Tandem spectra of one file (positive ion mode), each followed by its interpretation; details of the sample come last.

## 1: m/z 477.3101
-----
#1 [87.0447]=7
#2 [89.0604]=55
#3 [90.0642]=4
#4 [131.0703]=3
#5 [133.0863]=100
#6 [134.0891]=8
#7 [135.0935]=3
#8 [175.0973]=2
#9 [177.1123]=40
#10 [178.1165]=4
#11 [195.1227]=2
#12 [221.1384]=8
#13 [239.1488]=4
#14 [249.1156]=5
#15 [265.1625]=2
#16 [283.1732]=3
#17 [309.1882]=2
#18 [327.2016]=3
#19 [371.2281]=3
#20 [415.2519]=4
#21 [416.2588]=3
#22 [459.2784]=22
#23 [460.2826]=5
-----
Fragments with one fitting formula: 89.0604 C4H9O2+, 87.0447 C4H7O2+. Ranked ion formulas (unconfirmed): C22H45N4O5S+, score 0.30. Retention time: 159 s.

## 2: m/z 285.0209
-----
#1 [80.0497]=7 <C5H6N+>
#2 [81.0374]=3
#3 [92.0498]=46 <C6H6N+ (*c1ccc(N)cc1)>
#4 [93.0534]=10
#5 [93.0731]=3
#6 [95.0325]=3
#7 [95.0861]=4
#8 [98.0595]=4
#9 [107.0507]=4
#10 [108.0450]=100 <C6H6NO+ loss of C4H4ClN3OS>
#11 [109.0487]=6
#12 [110.0607]=14 <C6H8NO+ loss of C4H2ClN3OS>
#13 [111.0927]=3
#14 [115.0407]=3
#15 [120.0375]=3
#16 [122.1126]=3
#17 [125.0648]=3
#18 [126.0539]=4
#19 [126.1282]=3
#20 [128.0708]=7
#21 [130.0144]=8
#22 [130.0792]=3
#23 [133.1015]=3
#24 [144.0639]=9
#25 [154.0540]=3
#26 [155.9743]=3
#27 [156.0113]=37 <C6H6NO2S+ (*S(=O)(=O)c1ccc(N)cc1)>
#28 [156.0763]=3
#29 [157.0905]=3
#30 [168.0736]=5
#31 [172.0613]=14
#32 [173.0462]=4 <C8H5N4O+ loss of C2H5ClOS>
#33 [173.0724]=6
#34 [180.0419]=3
#35 [187.0020]=5 <C5H4ClN4O2+ loss of C5H6S>
#36 [188.0819]=4
-----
[M+H]+ of C10H9ClN4O2S, probably Sulfachloropyridazine, Nc1ccc(S(=O)(=O)Nc2ccc(Cl)nn2)cc1. (p = 0.85). Retention time: 159 s.
Structure candidates for C10H9ClN4O2S [M+H]+, most likely first: Sulfachloropyridazine, Nc1ccc(S(=O)(=O)Nc2ccc(Cl)nn2)cc1: 85% | Sulfaclozine, Nc1ccc(S(=O)(=O)Nc2cncc(Cl)n2)cc1: 5% | none of these: 10%

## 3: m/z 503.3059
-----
#1 [87.0450]=10 <C4H7O2+>
#2 [89.0609]=48
#3 [91.0625]=6
#4 [117.0895]=6
#5 [120.0593]=7
#6 [131.0693]=15 <C6H11O3+>
#7 [133.0862]=100
#8 [134.0921]=10
#9 [135.1185]=11
#10 [137.0546]=6
#11 [146.0450]=7
#12 [169.0458]=7
#13 [175.0551]=7
#14 [177.1120]=29 <C8H17O4+ (*CCOCCOCCOCCO)>
#15 [177.1756]=6
#16 [181.0455]=10
#17 [182.0624]=6
#18 [183.0748]=10
#19 [193.0653]=23 <C14H9O+>
#20 [195.0612]=9
#21 [195.1263]=6
#22 [207.0547]=6
#23 [219.0527]=6
#24 [219.0860]=9 <C9H15O6+>
#25 [239.1459]=6
#26 [249.1160]=32
#27 [270.1748]=6
#28 [271.0606]=6
#29 [271.1306]=37
#30 [307.0879]=6 <C8H19O12+ loss of C14H28>
#31 [321.1190]=7
#32 [409.0513]=7
#33 [483.2397]=18
#34 [484.2773]=6
#35 [500.1926]=7
#36 [503.3083]=6 <C22H47O12+ precursor>
-----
[M+H]+ of C22H46O12, probably undecaethylene glycol, OCCOCCOCCOCCOCCOCCOCCOCCOCCOCCOCCO. (p = 0.85). Retention time: 160 s.
Structure candidates for C22H46O12 [M+H]+, most likely first: undecaethylene glycol, OCCOCCOCCOCCOCCOCCOCCOCCOCCOCCOCCO: 85% | none of these: 15%

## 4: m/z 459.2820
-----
#1 [67.9151]=3
#2 [87.0477]=9
#3 [89.0608]=100
#4 [90.0647]=5
#5 [113.0640]=2
#6 [131.0694]=3
#7 [133.0862]=85
#8 [134.0881]=6
#9 [135.0860]=3
#10 [147.0745]=2
#11 [175.0979]=5
#12 [177.1123]=23 <C8H17O4+>
#13 [178.1129]=3
#14 [224.0831]=2
#15 [234.1231]=2
#16 [239.1496]=4 <C10H23O6+>
#17 [249.1208]=3
#18 [283.1715]=5
#19 [329.1167]=2
#20 [394.2176]=2
#21 [459.2805]=3 <C20H43O11+ precursor>
-----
The ion is C20H43O11+. This scan alone may not settle the call. (p = 0.97). Retention time: 161 s.

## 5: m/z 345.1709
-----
#1 [89.9974]=5
#2 [95.0540]=6
#3 [97.0280]=7 <C5H5O2+>
#4 [97.0667]=8
#5 [107.0879]=4
#6 [108.0226]=8
#7 [110.0378]=7
#8 [111.0394]=7
#9 [113.0619]=5
#10 [121.0687]=5
#11 [127.1121]=8 <C8H15O+>
#12 [131.0494]=15 <C9H7O+>
#13 [137.0361]=6
#14 [137.0606]=27 <C8H9O2+>
#15 [138.0161]=5
#16 [138.0311]=9
#17 [138.1386]=5
#18 [140.0456]=25
#19 [141.0531]=6
#20 [151.0766]=8
#21 [157.9880]=5
#22 [163.0737]=5
#23 [165.1282]=5 <C11H17O+ loss of C9H8O4>
#24 [171.0655]=7 <C8H11O4+ loss of C12H14O>
#25 [175.0778]=5
#26 [177.0898]=11
#27 [181.0491]=100 <C9H9O4+ loss of C11H16O>
#28 [181.9981]=7
#29 [182.0516]=21
#30 [199.0605]=6 <C9H11O5+ loss of C11H14>
#31 [213.0349]=5
#32 [215.0657]=6
#33 [219.0146]=5
#34 [227.1252]=5
#35 [243.0618]=5
#36 [245.0643]=5
-----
Ion C20H25O5+, likely [M+H]+ of C20H24O5; structure open. This scan alone may not settle the call. (p = 0.74). Retention time: 172 s.
Structure candidates, most likely first: 3,4-Divanillyltetrahydrofuran, COc1cc(CC2COCC2Cc2ccc(O)c(OC)c2)ccc1O as [M+H]+: 10% | Secoisolariciresinol, COc1cc(CC(CO)C(CO)Cc2ccc(O)c(OC)c2)ccc1O as [M+H-H2O]+: 8% | none of these: 82%

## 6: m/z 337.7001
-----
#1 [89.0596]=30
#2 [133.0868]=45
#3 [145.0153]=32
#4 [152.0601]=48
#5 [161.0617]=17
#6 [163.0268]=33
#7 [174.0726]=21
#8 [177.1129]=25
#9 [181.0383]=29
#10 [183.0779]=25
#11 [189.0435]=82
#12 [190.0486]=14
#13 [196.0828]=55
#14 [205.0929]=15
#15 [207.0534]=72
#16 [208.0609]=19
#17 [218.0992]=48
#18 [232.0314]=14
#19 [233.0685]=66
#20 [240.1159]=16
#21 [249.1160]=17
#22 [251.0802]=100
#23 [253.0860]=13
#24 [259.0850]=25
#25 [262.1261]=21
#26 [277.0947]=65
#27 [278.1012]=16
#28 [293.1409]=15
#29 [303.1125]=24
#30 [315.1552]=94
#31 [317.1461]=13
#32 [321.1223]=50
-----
Fragments with one fitting formula: 89.0596 C4H9O2+. Retention time: 181 s.

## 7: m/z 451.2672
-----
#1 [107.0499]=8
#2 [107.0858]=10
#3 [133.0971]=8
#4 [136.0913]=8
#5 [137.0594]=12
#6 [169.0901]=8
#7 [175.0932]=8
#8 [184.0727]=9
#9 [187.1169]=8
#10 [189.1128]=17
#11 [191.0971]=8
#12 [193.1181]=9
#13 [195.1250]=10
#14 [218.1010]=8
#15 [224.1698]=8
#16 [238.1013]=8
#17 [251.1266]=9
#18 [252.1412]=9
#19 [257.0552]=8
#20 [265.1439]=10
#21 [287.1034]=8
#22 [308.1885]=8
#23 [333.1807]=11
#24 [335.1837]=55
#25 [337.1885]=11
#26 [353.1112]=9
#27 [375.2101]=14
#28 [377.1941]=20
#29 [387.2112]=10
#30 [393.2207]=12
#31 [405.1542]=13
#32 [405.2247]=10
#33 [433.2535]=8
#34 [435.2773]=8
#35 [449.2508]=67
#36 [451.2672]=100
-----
Neutral losses: C2H6O to 405.2247. Fragments with one fitting formula: 107.0858 C8H11+, 107.0499 C7H7O+. Retention time: 237 s.

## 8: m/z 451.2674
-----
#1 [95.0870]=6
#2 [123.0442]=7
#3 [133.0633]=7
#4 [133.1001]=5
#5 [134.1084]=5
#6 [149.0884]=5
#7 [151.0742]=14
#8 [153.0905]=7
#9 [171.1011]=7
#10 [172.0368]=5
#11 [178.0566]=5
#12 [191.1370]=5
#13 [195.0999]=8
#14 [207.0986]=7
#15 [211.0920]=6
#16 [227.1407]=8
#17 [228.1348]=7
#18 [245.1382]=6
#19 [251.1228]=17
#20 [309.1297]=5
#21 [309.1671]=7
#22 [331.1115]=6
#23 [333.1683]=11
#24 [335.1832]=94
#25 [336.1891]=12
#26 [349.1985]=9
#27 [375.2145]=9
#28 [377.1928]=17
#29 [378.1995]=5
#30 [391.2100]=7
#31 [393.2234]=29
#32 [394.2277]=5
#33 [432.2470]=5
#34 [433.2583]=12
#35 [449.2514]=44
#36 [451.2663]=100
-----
Neutral losses: H2O to 433.2583. Ranked ion formulas (unconfirmed): C23H40NaO7+, score 0.24. Retention time: 240 s.

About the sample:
Species: Homo sapiens
MS platform: maXis
Preparation in this study: Skin sampled with 50% ethanol-soaked cotton swabs, extracted with 100% methanol, internal standards sulfamethizole and sulfachloropyridazine; reverse-phase C18 LC-MS, ESI positive, maXis Impact HD.
Sample: extract: methanol 100%; clinical group: transplant recipients, chronic illness; treatment: immunosuppressant therapy after organ transplant; method: reverse phase C18, ESI positive, maXis Impact HD; time: lab visit; material: hand skin swab; side: Right
Study: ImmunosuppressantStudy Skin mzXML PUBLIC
